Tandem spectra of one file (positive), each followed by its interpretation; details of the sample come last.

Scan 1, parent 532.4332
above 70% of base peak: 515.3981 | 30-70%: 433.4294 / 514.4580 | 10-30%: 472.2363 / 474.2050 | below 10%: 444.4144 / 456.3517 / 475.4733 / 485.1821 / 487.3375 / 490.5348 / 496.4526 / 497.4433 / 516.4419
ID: Best ion formula, uncertain: C33H58NO4+. This scan alone may not settle the call. Retention 78.4 min.

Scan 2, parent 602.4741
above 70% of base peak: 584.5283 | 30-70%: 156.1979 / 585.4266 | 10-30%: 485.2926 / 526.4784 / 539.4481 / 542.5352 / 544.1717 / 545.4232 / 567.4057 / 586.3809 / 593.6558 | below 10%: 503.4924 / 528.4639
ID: Best ion formula, uncertain: C37H64NO5+. This scan alone may not settle the call. Much of the strong signal is not assigned to this ion. Retention 76.8 min.

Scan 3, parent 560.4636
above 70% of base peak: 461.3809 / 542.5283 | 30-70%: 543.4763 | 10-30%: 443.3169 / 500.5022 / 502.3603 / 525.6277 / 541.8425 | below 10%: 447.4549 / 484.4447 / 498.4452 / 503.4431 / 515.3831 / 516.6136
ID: Best ion formula, uncertain: C35H62NO4+. This scan alone may not settle the call. Retention 77.3 min.

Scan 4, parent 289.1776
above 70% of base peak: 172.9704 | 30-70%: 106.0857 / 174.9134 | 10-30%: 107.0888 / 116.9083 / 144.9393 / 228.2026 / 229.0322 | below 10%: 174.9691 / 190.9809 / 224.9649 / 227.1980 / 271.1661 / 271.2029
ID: Best ion formula, uncertain: C18H25O3+. This spectrum alone may not be enough to confirm it. Much of the strong signal is not assigned to this ion. Retention 78.1 min.

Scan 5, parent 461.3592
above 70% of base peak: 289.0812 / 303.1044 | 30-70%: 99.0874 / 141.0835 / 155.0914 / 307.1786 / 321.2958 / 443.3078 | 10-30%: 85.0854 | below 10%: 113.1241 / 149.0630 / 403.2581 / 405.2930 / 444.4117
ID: The ion is C29H49O4+. This scan alone may not settle the call. Much of the strong signal is not assigned to this ion. Retention 78.2 min.

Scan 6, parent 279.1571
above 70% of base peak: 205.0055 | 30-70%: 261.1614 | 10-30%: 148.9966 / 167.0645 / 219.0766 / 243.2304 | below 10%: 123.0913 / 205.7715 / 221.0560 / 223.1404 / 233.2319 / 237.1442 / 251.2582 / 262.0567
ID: The ion is C16H23O4+. This scan alone may not settle the call. Much of the strong signal is not assigned to this ion. Retention 77.2 min.

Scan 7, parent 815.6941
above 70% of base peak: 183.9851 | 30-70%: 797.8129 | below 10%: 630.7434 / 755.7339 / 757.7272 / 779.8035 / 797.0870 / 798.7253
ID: Best ion formula, uncertain: C47H96N2O6P+. This scan alone may not settle the call. Much of the strong signal is not assigned to this ion. Retention 78.0 min.

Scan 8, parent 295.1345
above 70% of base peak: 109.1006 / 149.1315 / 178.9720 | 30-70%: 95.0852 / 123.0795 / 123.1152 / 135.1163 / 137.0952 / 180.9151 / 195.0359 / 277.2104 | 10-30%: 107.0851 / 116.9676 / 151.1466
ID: By mass alone: 149.1315 C11H17+, 137.0952 C9H13O+, 135.1163 C10H15+, 123.0795 C8H11O+, 109.1006 C8H13+, 107.0851 C8H11+, 95.0852 C7H11+. Retention 77.2 min.

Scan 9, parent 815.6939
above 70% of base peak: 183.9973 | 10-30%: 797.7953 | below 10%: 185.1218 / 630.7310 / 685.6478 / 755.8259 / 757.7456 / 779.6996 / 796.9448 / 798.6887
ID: Best ion formula, uncertain: C47H96N2O6P+. Much of the strong signal is not assigned to this ion. Retention 76.9 min.

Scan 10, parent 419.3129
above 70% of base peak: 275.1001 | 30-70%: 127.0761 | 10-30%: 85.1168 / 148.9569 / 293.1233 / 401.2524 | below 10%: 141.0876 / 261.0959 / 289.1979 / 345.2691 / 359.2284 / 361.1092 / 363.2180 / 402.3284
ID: The ion is C26H43O4+. This scan alone may not settle the call. Much of the strong signal is not assigned to this ion. Retention 77.7 min.

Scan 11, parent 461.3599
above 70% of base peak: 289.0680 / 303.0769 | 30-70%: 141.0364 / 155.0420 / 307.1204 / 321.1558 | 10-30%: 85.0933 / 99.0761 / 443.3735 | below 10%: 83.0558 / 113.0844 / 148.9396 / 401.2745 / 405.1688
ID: Best ion formula, uncertain: C29H49O4+. This scan alone may not settle the call. Much of the strong signal is not assigned to this ion. Retention 77.2 min.

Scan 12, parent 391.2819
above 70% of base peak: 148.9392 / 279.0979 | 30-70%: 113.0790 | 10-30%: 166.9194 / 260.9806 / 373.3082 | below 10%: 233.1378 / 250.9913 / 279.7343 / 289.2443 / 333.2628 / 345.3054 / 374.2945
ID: Best ion formula, uncertain: C24H39O4+. This scan alone may not settle the call. Much of the strong signal is not assigned to this ion. Retention 76.9 min.

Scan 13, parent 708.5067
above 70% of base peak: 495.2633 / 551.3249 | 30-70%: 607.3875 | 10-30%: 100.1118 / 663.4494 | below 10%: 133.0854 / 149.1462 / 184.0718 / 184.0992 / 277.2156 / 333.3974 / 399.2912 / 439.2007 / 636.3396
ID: Neutral losses: C2H7N to 663.4494. By mass alone: 100.1118 C6H14N+. Tentative formulas, best first: C44H71NO4P+ (score 0.12, explains 80%). Retention 76.9 min.

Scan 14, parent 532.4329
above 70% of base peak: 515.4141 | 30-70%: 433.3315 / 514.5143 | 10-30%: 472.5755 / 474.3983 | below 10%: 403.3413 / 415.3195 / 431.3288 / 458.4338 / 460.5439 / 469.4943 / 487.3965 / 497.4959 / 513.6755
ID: Best ion formula, uncertain: C33H58NO4+. Retention 77.3 min.

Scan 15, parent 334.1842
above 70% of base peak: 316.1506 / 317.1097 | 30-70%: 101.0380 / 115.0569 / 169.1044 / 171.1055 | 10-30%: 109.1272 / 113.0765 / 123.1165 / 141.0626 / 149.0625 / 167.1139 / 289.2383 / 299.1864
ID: By mass alone: 123.1165 C9H15+, 101.0380 C8H5+. Retention 77.0 min.

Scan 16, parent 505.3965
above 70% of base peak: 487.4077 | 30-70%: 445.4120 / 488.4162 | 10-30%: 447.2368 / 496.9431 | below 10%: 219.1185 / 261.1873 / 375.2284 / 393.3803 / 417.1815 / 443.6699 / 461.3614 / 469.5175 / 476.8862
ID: Best ion formula, uncertain: C30H53N2O4+. This scan alone may not settle the call. Much of the strong signal is not assigned to this ion. Retention 77.6 min.

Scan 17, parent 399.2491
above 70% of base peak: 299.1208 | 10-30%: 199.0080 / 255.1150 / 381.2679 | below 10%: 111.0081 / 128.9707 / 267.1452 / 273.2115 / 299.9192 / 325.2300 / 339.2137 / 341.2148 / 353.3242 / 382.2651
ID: Best ion formula, uncertain: C18H40O7P+. This scan alone may not settle the call. Much of the strong signal is not assigned to this ion. Retention 78.2 min.

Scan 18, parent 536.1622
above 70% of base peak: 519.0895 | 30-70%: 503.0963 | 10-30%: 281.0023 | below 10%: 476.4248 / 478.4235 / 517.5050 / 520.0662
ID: Reads as siloxane background ion. This scan alone may not settle the call. (p = 0.93). Retention 78.1 min.

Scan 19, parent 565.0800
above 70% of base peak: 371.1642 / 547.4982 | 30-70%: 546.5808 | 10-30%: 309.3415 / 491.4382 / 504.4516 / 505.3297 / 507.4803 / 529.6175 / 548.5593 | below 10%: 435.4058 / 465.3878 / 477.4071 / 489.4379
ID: Best ion formula, uncertain: C16H27N2O16P2+. Retention 78.4 min.

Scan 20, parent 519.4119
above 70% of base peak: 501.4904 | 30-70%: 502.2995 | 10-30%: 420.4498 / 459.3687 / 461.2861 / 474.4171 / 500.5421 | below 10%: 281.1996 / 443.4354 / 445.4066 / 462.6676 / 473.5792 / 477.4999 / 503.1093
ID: Best ion formula, uncertain: C31H55N2O4+. This scan alone may not settle the call. Much of the strong signal is not assigned to this ion. Retention 77.1 min.

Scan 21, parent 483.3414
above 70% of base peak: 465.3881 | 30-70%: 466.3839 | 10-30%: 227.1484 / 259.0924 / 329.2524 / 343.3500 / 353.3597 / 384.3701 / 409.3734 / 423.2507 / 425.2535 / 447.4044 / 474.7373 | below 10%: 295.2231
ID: The ion is C29H48NaO4+. This ion alone may not settle the call. Retention 78.2 min.

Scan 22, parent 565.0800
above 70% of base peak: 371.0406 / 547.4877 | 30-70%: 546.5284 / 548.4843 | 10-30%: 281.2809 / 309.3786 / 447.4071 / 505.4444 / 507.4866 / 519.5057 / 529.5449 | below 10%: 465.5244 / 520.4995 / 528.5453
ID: Best ion formula, uncertain: C16H27N2O16P2+. This scan alone may not settle the call. Retention 77.4 min.

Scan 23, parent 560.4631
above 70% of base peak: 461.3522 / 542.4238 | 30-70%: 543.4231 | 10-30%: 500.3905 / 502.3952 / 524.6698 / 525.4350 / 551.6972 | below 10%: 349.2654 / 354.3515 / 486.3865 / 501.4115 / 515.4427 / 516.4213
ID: Best ion formula, uncertain: C35H62NO4+. This scan alone may not settle the call. Retention 78.3 min.

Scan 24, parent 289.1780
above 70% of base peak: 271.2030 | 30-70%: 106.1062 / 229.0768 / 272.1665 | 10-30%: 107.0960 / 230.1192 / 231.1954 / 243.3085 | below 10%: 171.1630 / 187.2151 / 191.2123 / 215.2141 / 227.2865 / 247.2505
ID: Best ion formula, uncertain: C18H25O3+. This scan alone may not settle the call. Much of the strong signal is not assigned to this ion. Retention 77.0 min.

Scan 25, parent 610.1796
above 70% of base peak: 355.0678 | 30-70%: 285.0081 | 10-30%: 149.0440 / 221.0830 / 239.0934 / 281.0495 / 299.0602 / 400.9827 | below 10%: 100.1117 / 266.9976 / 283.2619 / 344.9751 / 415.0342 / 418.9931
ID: By mass alone: 149.0440 C5H9O5+, 100.1117 C6H14N+. Retention 77.5 min.

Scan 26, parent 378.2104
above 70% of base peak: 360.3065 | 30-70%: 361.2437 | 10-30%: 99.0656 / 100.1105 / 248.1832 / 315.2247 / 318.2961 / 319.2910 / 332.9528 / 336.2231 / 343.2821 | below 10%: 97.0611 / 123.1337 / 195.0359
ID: By mass alone: 99.0656 C3H7N4+. Retention 77.3 min.

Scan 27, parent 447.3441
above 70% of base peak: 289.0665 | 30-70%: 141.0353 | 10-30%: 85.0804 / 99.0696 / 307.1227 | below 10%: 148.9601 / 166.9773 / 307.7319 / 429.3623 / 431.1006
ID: Best ion formula, uncertain: C28H47O4+. This scan alone may not settle the call. Much of the strong signal is not assigned to this ion. Retention 77.2 min.

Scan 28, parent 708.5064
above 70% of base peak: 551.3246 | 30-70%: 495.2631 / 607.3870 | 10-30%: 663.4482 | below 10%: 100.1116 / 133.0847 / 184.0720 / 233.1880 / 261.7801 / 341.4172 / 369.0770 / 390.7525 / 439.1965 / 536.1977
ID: By mass alone: 100.1116 C6H14N+. Tentative formulas, best first: C44H71NO4P+ (score 0.19, explains 80%). Retention 78.2 min.

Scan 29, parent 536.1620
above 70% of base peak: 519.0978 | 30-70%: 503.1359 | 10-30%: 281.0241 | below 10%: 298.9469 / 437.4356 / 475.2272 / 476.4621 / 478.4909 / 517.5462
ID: Reads as siloxane background ion. This scan alone may not settle the call. (p = 0.93). Retention 77.0 min.

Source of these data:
Organism: Mus musculus
Mass spectrometer: LTQ Orbitrap Velos
Study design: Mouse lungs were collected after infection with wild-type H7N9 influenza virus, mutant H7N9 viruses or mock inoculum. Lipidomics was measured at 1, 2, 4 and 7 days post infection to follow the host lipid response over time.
Sample metadata: time: 2 days; material: lung; treatment: mock infection (PBS); method: lipidomics LC-MS/MS positive mode, LTQ Orbitrap Velos
Dataset: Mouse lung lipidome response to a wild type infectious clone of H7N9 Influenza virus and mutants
Tags: omics, lipidomics, H7N9
